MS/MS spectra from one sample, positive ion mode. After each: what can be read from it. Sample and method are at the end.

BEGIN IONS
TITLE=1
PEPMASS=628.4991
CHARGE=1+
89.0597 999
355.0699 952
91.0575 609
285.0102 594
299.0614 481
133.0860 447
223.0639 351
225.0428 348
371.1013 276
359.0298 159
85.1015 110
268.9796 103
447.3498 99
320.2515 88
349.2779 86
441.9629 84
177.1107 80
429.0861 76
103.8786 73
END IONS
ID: Likely siloxane background ion. Confidence 0.95. It comes off at 677 s.

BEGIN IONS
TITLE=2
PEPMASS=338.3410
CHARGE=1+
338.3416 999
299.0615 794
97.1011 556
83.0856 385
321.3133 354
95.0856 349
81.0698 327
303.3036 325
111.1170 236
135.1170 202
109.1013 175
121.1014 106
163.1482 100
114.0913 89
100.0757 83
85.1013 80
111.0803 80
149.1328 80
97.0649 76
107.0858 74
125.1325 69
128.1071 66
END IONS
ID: Fragments with one fitting formula: 135.1170 C10H15+, 128.1071 C7H14NO+, 125.1325 C9H17+, 121.1014 C9H13+, 111.1170 C8H15+, 109.1013 C8H13+, 107.0858 C8H11+, 97.1011 C7H13+, 97.0649 C6H9O+, 95.0856 C7H11+, 85.1013 C6H13+, 83.0856 C6H11+, 81.0698 C6H9+. No formula scored well. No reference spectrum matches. It comes off at 746 s.

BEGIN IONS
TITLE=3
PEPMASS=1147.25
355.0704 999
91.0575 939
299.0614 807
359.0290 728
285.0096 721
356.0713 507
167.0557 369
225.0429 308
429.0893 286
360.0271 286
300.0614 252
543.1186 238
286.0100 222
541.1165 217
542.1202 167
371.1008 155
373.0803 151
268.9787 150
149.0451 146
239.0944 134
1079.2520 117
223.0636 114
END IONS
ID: Likely siloxane background ion. Confidence 0.95. It comes off at 781 s.

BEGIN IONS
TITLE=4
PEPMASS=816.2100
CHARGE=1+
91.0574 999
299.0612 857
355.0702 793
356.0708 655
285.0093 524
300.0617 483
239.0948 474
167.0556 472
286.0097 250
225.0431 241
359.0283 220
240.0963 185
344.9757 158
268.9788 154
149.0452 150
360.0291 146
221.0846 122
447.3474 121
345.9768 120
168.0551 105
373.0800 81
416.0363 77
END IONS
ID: Likely siloxane background ion. Confidence 0.95. It comes off at 673 s.

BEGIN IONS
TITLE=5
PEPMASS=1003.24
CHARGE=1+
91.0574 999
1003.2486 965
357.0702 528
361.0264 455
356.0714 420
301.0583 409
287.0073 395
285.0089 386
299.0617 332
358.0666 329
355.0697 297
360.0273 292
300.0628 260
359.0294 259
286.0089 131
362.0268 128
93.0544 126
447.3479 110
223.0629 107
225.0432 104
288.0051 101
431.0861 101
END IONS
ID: Fragments with one fitting formula: 93.0544 C3H9O3+. No formula scored well. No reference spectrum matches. It comes off at 685 s.

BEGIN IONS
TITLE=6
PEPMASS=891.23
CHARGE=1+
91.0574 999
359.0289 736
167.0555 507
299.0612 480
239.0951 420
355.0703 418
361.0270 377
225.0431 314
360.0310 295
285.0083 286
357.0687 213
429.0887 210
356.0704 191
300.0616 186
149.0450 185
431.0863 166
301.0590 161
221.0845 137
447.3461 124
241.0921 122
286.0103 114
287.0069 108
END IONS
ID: Likely siloxane background ion. Confidence 0.95. It comes off at 766 s.

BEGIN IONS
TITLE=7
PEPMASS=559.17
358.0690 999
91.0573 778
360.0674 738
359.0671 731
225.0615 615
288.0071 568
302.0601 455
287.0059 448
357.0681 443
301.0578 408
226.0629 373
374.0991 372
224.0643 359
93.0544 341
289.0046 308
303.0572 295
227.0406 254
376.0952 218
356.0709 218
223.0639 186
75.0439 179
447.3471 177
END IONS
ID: Fragments with one fitting formula: 93.0544 C3H9O3+, 75.0439 C3H7O2+. No formula scored well. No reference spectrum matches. It comes off at 671 s.

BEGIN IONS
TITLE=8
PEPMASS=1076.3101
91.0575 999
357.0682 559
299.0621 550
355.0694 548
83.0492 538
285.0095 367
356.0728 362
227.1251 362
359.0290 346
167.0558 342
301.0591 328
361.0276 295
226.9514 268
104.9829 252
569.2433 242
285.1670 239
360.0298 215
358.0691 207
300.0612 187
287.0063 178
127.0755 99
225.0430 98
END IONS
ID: Fragments with one fitting formula: 127.0755 C7H11O2+. No formula scored well. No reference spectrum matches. It comes off at 785 s.

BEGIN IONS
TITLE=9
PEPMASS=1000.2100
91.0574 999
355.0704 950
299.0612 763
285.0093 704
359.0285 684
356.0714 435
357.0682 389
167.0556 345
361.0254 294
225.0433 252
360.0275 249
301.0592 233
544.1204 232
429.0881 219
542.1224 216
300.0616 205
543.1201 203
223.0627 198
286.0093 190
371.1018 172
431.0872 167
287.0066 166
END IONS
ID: Likely siloxane background ion. Confidence 0.95. It comes off at 763 s.

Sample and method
Source given for the study: environmental samples
Mass spectrometer: Q Exactive
Preparation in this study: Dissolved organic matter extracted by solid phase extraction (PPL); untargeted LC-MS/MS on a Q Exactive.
Run details: setting: coral reef incubation experiment; material: coral reef dissolved organic matter (PPL extract); extract: solid phase extraction PPL
Title: Coral reef DOM - REACTOME Hawaii 2017
